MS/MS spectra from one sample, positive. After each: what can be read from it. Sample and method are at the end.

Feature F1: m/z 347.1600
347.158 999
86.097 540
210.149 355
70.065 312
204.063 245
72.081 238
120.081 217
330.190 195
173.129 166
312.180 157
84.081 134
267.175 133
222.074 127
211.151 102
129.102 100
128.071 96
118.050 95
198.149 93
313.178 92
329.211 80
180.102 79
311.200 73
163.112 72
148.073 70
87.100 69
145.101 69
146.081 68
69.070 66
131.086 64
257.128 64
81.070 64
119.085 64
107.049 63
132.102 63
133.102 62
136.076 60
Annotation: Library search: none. Formula candidates: C18H23N2O5+ 0.18. Low-mass fragments fit 146.081 C6H12NO3+, 145.101 C11H13+, 133.102 C10H13+, 131.086 C10H11+, 120.081 C8H10N+, 119.085 C9H11+, 118.050 C4H8NO3+, 86.097 C5H12N+, 84.081 C5H10N+, 81.070 C6H9+, 72.081 C4H10N+, 70.065 C4H8N+, 69.070 C5H9+. Often a marker: 120.081 (phenylalanine immonium), 86.097 (leucine or isoleucine immonium), 84.081 (lysine or pipecolate immonium); isomers are possible. Retention 146 s.

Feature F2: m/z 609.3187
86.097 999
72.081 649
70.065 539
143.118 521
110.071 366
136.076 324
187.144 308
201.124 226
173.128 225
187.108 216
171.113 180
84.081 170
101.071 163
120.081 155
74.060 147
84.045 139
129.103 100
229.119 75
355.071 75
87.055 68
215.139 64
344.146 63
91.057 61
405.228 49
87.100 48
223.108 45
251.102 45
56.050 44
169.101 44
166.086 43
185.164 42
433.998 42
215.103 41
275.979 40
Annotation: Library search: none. Formula: undetermined. Low-mass fragments fit 129.103 C6H13N2O+, 120.081 C8H10N+, 101.071 C4H9N2O+, 87.055 C3H7N2O+, 86.097 C5H12N+, 84.081 C5H10N+, 84.045 C4H6NO+, 74.060 C3H8NO+, 72.081 C4H10N+, 70.065 C4H8N+. Often a marker: 120.081 (phenylalanine immonium), 86.097 (leucine or isoleucine immonium), 84.081 (lysine or pipecolate immonium); isomers are possible. Retention 145 s.

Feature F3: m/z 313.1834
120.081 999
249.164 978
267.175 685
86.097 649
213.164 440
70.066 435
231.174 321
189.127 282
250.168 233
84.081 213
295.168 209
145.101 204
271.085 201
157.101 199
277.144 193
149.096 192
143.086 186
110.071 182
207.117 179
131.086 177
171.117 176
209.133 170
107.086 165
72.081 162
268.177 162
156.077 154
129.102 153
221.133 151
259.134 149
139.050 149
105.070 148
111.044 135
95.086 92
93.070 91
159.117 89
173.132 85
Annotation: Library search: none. Formula: undetermined. Low-mass fragments fit 149.096 C10H13O+, 107.086 C8H11+, 105.070 C8H9+, 95.086 C7H11+, 93.070 C7H9+, 86.097 C5H12N+, 84.081 C5H10N+, 72.081 C4H10N+, 70.066 C4H8N+. Often a marker: 86.097 (leucine or isoleucine immonium), 84.081 (lysine or pipecolate immonium), 70.066 (proline immonium); isomers are possible. Retention 149 s.

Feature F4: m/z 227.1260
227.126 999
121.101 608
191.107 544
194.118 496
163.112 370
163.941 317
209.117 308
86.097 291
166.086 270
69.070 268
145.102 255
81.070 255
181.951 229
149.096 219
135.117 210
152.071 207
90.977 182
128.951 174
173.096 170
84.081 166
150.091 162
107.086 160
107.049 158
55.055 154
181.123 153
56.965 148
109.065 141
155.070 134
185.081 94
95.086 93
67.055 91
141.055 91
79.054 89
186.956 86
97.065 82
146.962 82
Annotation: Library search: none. Formula: undetermined. Low-mass fragments fit 135.117 C10H15+, 121.101 C9H13+, 107.086 C8H11+, 95.086 C7H11+, 86.097 C5H12N+, 84.081 C5H10N+, 69.070 C5H9+, 55.055 C4H7+. Often a marker: 86.097 (leucine or isoleucine immonium), 84.081 (lysine or pipecolate immonium); isomers are possible. Retention 146 s.

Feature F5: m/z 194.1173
177.055 999
194.118 633 C11H16NO2+ (precursor)
145.029 499
166.123 224 C10H16NO+ (CO lost)
149.096 182 C10H13O+ (CH3NO lost)
133.101 179 C10H13+ (CH3NO2 lost)
89.060 167
107.086 142 C8H11+ (C3H5NO2 lost)
138.128 138 C9H16N+ (C2O2 lost)
93.070 138 C7H9+
121.101 133 C9H13+ (C2H3NO2 lost)
81.070 130 C6H9+
135.117 127 C10H15+ (CHNO2 lost)
135.044 121 C8H7O2+ (C3H9N lost)
125.097 116 C8H13O+ (C3H3NO lost)
95.086 106 C7H11+ (C4H5NO2 lost)
124.112 98 C8H14N+ (C3H2O2 lost)
55.055 98 C4H7+
123.092 94
119.085 93 C9H11+ (C2H5NO2 lost)
153.091 91 C9H13O2+ (C2H3N lost)
131.086 89 C10H11+ (CH5NO2 lost)
97.101 86 C7H13+ (C4H3NO2 lost)
177.127 78
79.054 71 C6H7+
105.070 70 C8H9+ (C3H7NO2 lost)
149.060 67 C9H9O2+ (C2H7N lost)
152.107 64 C9H14NO+ (C2H2O lost)
175.112 64
69.070 64 C5H9+
91.054 61 C7H7+
163.076 60 C10H11O2+ (CH5N lost)
147.117 58
67.055 57 C5H7+
135.080 56 C9H11O+ (C2H5NO lost)
58.066 55 C3H8N+
Annotation: Composition C11H16NO2+; not identified further. This scan alone may not settle the call. Retention 145 s.

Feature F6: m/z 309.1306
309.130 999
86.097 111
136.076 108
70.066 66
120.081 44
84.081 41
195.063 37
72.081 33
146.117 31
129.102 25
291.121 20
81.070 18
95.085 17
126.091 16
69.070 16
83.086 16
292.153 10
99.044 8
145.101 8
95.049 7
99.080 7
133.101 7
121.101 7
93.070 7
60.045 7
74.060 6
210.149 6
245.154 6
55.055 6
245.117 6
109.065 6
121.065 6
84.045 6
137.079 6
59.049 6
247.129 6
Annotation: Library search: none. Formula candidates: C11H21N2O8+ 0.08. Losses from the precursor: H2O to 291.121. Low-mass fragments fit 145.101 C11H13+, 133.101 C10H13+, 121.101 C9H13+, 121.065 C8H9O+, 120.081 C8H10N+, 95.085 C7H11+, 93.070 C7H9+, 86.097 C5H12N+, 84.081 C5H10N+, 84.045 C4H6NO+, 83.086 C6H11+, 81.070 C6H9+, 74.060 C3H8NO+, 72.081 C4H10N+, 70.066 C4H8N+, 69.070 C5H9+, 60.045 C2H6NO+, 55.055 C4H7+. Often a marker: 120.081 (phenylalanine immonium), 86.097 (leucine or isoleucine immonium), 84.081 (lysine or pipecolate immonium); isomers are possible. Retention 146 s.

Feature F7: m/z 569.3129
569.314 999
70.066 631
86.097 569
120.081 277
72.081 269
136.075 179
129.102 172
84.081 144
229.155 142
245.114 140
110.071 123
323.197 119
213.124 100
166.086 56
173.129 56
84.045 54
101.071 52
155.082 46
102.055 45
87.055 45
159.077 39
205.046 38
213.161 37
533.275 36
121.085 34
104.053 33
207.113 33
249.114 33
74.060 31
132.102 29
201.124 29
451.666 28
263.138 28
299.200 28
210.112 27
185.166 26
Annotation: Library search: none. Formula: undetermined. Low-mass fragments fit 120.081 C8H10N+, 102.055 C4H8NO2+, 101.071 C4H9N2O+, 87.055 C3H7N2O+, 86.097 C5H12N+, 84.081 C5H10N+, 84.045 C4H6NO+, 72.081 C4H10N+, 70.066 C4H8N+. Often a marker: 120.081 (phenylalanine immonium), 86.097 (leucine or isoleucine immonium), 84.081 (lysine or pipecolate immonium); isomers are possible. Retention 148 s.

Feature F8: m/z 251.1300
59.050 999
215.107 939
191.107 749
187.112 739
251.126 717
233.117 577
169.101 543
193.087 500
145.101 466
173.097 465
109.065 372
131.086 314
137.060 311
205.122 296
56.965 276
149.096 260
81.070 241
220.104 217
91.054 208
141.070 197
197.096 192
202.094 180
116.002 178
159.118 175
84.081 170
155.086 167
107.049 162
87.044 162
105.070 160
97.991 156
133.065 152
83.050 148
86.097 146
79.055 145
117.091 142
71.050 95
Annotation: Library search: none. Formula: undetermined. Low-mass fragments fit 159.118 C12H15+, 149.096 C10H13O+, 145.101 C11H13+, 131.086 C10H11+, 117.091 C6H13O2+, 109.065 C7H9O+, 105.070 C8H9+, 91.054 C7H7+, 87.044 C4H7O2+, 86.097 C5H12N+, 84.081 C5H10N+, 83.050 C5H7O+, 81.070 C6H9+, 79.055 C6H7+, 71.050 C4H7O+, 59.050 C3H7O+. Often a marker: 91.054 (benzyl or tropylium), 84.081 (lysine or pipecolate immonium); isomers are possible. Retention 146 s.

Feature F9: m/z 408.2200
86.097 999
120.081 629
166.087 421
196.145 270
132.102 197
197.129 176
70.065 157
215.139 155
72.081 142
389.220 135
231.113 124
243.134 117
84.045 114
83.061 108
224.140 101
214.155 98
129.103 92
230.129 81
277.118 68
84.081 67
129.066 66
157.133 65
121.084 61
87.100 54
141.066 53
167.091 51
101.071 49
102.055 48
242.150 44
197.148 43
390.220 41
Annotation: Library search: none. Formula: undetermined. Low-mass fragments fit 141.066 C6H9N2O2+, 129.066 C5H9N2O2+, 120.081 C8H10N+, 86.097 C5H12N+, 84.081 C5H10N+, 84.045 C4H6NO+, 83.061 C4H7N2+, 72.081 C4H10N+, 70.065 C4H8N+. Often a marker: 120.081 (phenylalanine immonium), 86.097 (leucine or isoleucine immonium), 70.065 (proline immonium); isomers are possible. Retention 147 s.

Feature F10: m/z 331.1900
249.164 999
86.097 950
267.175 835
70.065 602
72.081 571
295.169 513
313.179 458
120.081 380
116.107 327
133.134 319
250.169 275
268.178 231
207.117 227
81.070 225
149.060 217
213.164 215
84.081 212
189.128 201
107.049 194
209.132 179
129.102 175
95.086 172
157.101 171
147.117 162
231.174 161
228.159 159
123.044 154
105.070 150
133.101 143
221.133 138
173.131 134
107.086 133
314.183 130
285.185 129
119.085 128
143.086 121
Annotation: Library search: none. Formula: undetermined. Losses from the precursor: H2O to 313.179, 2 H2O to 295.169, CH2O2 to 285.185, CH2O2 + H2O to 267.175. Low-mass fragments fit 157.101 C12H13+, 147.117 C11H15+, 143.086 C11H11+, 133.134 C6H17N2O+, 133.101 C10H13+, 120.081 C8H10N+, 119.085 C9H11+, 107.086 C8H11+, 105.070 C8H9+, 95.086 C7H11+, 86.097 C5H12N+, 84.081 C5H10N+, 81.070 C6H9+, 72.081 C4H10N+, 70.065 C4H8N+. Often a marker: 120.081 (phenylalanine immonium), 86.097 (leucine or isoleucine immonium), 84.081 (lysine or pipecolate immonium); isomers are possible. Retention 147 s.

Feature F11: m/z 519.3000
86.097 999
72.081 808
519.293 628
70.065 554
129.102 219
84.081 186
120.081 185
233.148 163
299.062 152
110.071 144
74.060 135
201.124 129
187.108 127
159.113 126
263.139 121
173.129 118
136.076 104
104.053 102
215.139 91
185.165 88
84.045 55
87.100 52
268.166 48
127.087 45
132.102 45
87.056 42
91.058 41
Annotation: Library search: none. Formula: undetermined. Low-mass fragments fit 120.081 C8H10N+, 86.097 C5H12N+, 84.081 C5H10N+, 84.045 C4H6NO+, 74.060 C3H8NO+, 72.081 C4H10N+, 70.065 C4H8N+. Often a marker: 120.081 (phenylalanine immonium), 86.097 (leucine or isoleucine immonium), 84.081 (lysine or pipecolate immonium); isomers are possible. Retention 147 s.

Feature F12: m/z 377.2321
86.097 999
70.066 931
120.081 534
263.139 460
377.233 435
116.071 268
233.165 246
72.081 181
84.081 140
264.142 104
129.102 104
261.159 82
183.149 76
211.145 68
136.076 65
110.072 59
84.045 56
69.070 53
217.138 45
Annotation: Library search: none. Formula: undetermined. Low-mass fragments fit 136.076 C8H10NO+, 120.081 C8H10N+, 116.071 C5H10NO2+, 86.097 C5H12N+, 84.081 C5H10N+, 84.045 C4H6NO+, 72.081 C4H10N+, 70.066 C4H8N+, 69.070 C5H9+. Often a marker: 120.081 (phenylalanine immonium), 86.097 (leucine or isoleucine immonium), 70.066 (proline immonium); isomers are possible. Retention 148 s.

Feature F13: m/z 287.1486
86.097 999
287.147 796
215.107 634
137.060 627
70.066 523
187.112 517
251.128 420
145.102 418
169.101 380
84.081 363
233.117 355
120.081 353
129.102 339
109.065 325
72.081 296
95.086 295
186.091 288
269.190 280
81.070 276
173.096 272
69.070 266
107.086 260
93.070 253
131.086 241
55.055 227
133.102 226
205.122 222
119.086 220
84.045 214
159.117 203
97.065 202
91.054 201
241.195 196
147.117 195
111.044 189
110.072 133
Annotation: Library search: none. Formula: undetermined. Losses from the precursor: 2 H2O to 251.128, 3 H2O to 233.117, C6H12O6 to 107.086. Low-mass fragments fit 169.101 C13H13+, 159.117 C12H15+, 147.117 C11H15+, 145.102 C11H13+, 133.102 C10H13+, 120.081 C8H10N+, 119.086 C9H11+, 109.065 C7H9O+, 107.086 C8H11+, 95.086 C7H11+, 93.070 C7H9+, 91.054 C7H7+, 86.097 C5H12N+, 84.081 C5H10N+, 84.045 C4H6NO+, 81.070 C6H9+, 72.081 C4H10N+, 70.066 C4H8N+, 69.070 C5H9+, 55.055 C4H7+. Often a marker: 120.081 (phenylalanine immonium), 91.054 (benzyl or tropylium), 86.097 (leucine or isoleucine immonium); isomers are possible. Retention 148 s.

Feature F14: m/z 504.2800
86.097 999 C5H12N+
70.066 687 C4H8N+
72.081 315 C4H10N+
120.081 262 C8H10N+
279.133 261
129.102 205 C6H13N2O+
84.081 175 C5H10N+
84.044 147 C4H6NO+
136.076 142 C8H10NO+
263.139 110 C14H19N2O3+
229.155 102 C11H21N2O3+
110.071 97 C5H8N3+
104.053 84
132.102 83 C6H14NO2+
196.108 77 C9H14N3O2+
74.060 75 C3H8NO+
199.180 68 C11H23N2O+
242.151 57
89.060 45
187.108 44 C8H15N2O3+
117.055 43 C5H9O3+
87.100 42
Annotation: Ion formula probably C25H38N5O6+. Retention 147 s.

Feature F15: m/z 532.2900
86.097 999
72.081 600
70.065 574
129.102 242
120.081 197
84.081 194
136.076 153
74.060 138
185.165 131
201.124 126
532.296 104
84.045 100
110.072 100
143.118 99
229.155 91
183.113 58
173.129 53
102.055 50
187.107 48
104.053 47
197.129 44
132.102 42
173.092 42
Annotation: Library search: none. Formula: undetermined. Low-mass fragments fit 120.081 C8H10N+, 102.055 C4H8NO2+, 86.097 C5H12N+, 84.081 C5H10N+, 84.045 C4H6NO+, 74.060 C3H8NO+, 72.081 C4H10N+, 70.065 C4H8N+. Often a marker: 120.081 (phenylalanine immonium), 86.097 (leucine or isoleucine immonium), 84.081 (lysine or pipecolate immonium); isomers are possible. Retention 147 s.

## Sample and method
Organism: Rattus norvegicus
MS platform: Q Exactive
Material: feces
Title: ONR RatStudy
MassIVE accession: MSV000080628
